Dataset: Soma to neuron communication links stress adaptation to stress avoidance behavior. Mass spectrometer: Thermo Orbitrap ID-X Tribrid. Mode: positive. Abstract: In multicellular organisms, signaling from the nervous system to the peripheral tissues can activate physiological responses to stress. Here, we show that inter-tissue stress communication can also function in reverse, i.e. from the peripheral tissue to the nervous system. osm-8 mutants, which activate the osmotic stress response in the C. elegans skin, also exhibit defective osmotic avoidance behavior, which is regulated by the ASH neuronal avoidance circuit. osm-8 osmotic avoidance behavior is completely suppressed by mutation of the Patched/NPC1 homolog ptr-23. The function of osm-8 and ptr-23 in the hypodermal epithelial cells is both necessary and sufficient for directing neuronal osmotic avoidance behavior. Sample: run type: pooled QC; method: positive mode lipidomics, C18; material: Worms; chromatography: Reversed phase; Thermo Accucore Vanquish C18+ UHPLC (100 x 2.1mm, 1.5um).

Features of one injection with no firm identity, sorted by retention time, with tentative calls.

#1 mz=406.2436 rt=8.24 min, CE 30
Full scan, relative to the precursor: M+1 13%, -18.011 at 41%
    73.066 -- 57
    88.112 -- 100 C5H14N+
    97.064 -- 57 C6H9O+
    101.059 -- 62 C5H9O2+
    139.878 -- 56
Annotation: Tentative composition C19H36NO8+.

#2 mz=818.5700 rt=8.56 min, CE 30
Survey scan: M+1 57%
    86.096 -- 6 C5H12N+
    171.407 -- 3
    184.073 -- 100 C5H15NO4P+
    186.223 -- 3
Annotation: Tentative composition C47H81NO8P+. Likely class: Glycerophospholipids.

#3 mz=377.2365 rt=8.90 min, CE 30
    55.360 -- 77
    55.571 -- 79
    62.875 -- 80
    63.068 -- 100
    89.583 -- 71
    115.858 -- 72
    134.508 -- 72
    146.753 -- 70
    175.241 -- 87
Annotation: Tentative composition C18H34NO7+. What was isolated is the M+1 isotope of that ion.

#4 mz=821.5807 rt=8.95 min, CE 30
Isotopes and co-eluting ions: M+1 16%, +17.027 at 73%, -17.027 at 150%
    86.096 -- 8 C5H12N+
    125.000 -- 5 C2H6O4P+
    146.982 -- 4
    184.073 -- 100 C5H15NO4P+
    185.077 -- 32
    186.077 -- 12
    187.081 -- 3
    203.847 -- 2
    298.931 -- 2
    524.317 -- 4
    821.576 -- 3 C46H82N2O8P+ precursor
Annotation: A weak lead: PC 38:7, C46H78NO8P, [M+NH4]+. Another ion of the same compound would help confirm this.

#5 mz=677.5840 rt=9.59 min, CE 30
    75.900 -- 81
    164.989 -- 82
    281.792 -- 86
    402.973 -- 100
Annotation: Likely inorganic or metal-containing ion.

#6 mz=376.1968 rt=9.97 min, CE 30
    67.967 -- 51
    88.112 -- 100 C5H14N+
    99.044 -- 56 C5H7O2+
    113.059 -- 53 C6H9O2+
    123.080 -- 43 C8H11O+
    226.044 -- 48
Annotation: Tentative composition C17H30NO8+. The spectrum may be mixed.

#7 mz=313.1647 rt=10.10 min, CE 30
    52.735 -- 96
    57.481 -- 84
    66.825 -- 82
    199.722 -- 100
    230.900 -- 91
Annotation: Tentative composition C16H25O6+. Another ion of the same compound would help confirm this. Some main peaks are unassigned, so the spectrum may be mixed. The spectrum may be mixed.

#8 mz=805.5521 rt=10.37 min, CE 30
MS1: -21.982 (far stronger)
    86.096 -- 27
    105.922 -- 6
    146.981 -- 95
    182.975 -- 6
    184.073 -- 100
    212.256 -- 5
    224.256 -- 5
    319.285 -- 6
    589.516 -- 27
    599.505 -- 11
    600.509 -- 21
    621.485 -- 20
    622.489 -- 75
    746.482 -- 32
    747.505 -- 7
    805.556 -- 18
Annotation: Composition C44H80NNaO8P+; not identified further. Likely class: Glycerophospholipids. What was isolated is the M+1 isotope of that ion.

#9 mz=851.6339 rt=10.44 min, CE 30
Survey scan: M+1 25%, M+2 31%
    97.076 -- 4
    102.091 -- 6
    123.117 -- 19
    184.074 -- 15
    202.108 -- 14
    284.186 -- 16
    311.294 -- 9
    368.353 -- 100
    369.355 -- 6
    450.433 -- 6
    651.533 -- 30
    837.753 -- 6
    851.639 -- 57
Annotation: By mass alone: 123.117 C9H15+, 102.091 C5H12NO+.

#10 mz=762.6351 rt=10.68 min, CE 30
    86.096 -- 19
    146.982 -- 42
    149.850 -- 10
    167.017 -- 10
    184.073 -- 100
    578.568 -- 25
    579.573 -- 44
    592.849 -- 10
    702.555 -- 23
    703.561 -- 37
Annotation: Mass differences fit C3H9N to 703.561. By mass alone: 86.096 C5H12N+. The spectrum may be mixed.

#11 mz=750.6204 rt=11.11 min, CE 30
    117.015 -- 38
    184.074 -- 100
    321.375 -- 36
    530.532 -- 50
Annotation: Tentative composition C41H86N2O7P+. What was isolated is the M+1 isotope of that ion.

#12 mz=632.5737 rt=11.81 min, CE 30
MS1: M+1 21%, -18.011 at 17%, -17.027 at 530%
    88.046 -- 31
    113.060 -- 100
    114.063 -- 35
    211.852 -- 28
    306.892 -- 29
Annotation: Tentative composition C37H76NO6+. What was isolated is the M+2 isotope of that ion.

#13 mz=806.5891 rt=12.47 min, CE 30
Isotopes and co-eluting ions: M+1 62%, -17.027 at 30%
    86.096 -- 10 C5H12N+
    146.981 -- 12
    184.073 -- 100 C5H15NO4P+
    215.912 -- 8
    250.851 -- 7
    617.553 -- 16
    623.503 -- 15 C41H67O4+
    747.500 -- 9
Annotation: A weak lead: PS 37:0, C43H84NO10P, [M+H]+.

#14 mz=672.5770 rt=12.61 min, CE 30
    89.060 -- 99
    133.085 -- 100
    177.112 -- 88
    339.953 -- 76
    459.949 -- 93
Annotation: Tentative composition C39H78NO7+. The call may need more than this one scan. The spectrum may be mixed.

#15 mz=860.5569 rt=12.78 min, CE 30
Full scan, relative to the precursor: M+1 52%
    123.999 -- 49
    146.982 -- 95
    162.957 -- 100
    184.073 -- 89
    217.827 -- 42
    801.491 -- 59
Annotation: Tentative composition C47H84KNO8P+. Another ion of the same compound would help confirm this.

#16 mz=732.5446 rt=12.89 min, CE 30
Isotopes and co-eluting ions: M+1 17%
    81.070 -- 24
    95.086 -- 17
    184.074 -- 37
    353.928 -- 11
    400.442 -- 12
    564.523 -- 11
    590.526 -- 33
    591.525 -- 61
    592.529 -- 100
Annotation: Tentative composition C40H77NO8P+. What was isolated is the M+2 isotope of that ion.

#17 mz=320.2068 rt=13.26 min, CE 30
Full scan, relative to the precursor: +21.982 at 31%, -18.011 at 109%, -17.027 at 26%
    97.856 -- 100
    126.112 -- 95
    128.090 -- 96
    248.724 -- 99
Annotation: Tentative composition C15H30NO6+. Another ion of the same compound would help confirm this. Some main peaks are unassigned, so the spectrum may be mixed.

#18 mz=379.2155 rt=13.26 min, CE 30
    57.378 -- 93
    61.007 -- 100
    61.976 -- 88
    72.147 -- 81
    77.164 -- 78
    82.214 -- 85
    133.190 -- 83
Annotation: Tentative composition C17H32NO8+. What was isolated is the M+1 isotope of that ion.

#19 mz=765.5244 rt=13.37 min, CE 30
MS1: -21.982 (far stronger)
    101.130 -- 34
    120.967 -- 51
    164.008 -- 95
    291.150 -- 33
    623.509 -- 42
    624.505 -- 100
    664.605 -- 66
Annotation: Tentative composition C41H76NNaO8P+. What was isolated is the M+1 isotope of that ion.

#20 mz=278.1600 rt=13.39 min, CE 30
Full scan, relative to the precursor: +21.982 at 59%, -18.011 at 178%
    97.064 -- 56 C6H9O+
    115.075 -- 91 C6H11O2+
    149.023 -- 100 C8H5O3+
    232.103 -- 49
Annotation: Tentative composition C12H24NO6+. The call may need more than this one scan.

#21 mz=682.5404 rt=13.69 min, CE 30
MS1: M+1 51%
    109.953 -- 25
    203.180 -- 40 C15H23+
    297.279 -- 100 C19H37O2+
    311.295 -- 94 C20H39O2+
    488.333 -- 26
Annotation: Tentative composition C43H72NO5+.

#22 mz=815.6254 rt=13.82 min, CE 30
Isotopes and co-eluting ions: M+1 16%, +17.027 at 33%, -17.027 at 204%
    86.096 -- 5 C5H12N+
    184.073 -- 100 C5H15NO4P+
    185.077 -- 32
    186.078 -- 19
    187.081 -- 4
    526.905 -- 3
Annotation: Tentative composition C45H88N2O8P+.
